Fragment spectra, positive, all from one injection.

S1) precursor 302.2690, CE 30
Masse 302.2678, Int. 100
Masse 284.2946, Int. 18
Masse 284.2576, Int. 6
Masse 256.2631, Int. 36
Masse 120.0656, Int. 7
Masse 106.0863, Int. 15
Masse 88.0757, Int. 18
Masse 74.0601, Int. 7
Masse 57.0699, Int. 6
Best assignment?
Likely formula C17H35NO3 ([M+H]+, ion C17H36NO3+). Likely class: Carboxylic acids and derivatives. This scan alone may not settle the call. The spectrum may be mixed. Elutes at 299 s.
Peak formulas, by exact mass: 302.2678: C17H36NO3+ precursor; 284.2576: C17H34NO2+; 256.2631: C16H34NO+; 120.0656: C4H10NO3+; 106.0863: C4H12NO2+; 88.0757: C4H10NO+; 74.0601: C3H8NO+; 57.0699: C4H9+

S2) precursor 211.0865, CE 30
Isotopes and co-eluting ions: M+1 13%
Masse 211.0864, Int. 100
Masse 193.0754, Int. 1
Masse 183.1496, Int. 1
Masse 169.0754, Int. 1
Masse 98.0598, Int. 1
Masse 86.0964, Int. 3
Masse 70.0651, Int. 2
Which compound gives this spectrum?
Composition C13H11N2O+; not identified further. Elutes at 297 s.

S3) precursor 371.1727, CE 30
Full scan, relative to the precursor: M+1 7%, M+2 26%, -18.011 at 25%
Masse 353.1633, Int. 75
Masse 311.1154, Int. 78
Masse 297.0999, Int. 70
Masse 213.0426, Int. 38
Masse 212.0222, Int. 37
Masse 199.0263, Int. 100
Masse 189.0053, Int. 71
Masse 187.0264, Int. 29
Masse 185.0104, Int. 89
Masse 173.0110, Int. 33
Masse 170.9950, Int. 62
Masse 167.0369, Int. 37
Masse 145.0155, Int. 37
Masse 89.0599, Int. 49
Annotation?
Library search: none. Formula: undetermined. Small ions: 89.0599 C4H9O2+. Commonly read as 89.0599 (polyethylene glycol unit), though other structures fit. Elutes at 298 s.

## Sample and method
Species: Lacticaseibacillus casei
MS platform: Thermo Orbitrap Exploris 120
Genotype: evolved strain
Material: bacterial cells
Dose: 1.5 mM
Treatment: hydrogen peroxide oxidative stress
Medium: MRS
Time: 2 hours
Method: positive ion mode, reversed phase
Project: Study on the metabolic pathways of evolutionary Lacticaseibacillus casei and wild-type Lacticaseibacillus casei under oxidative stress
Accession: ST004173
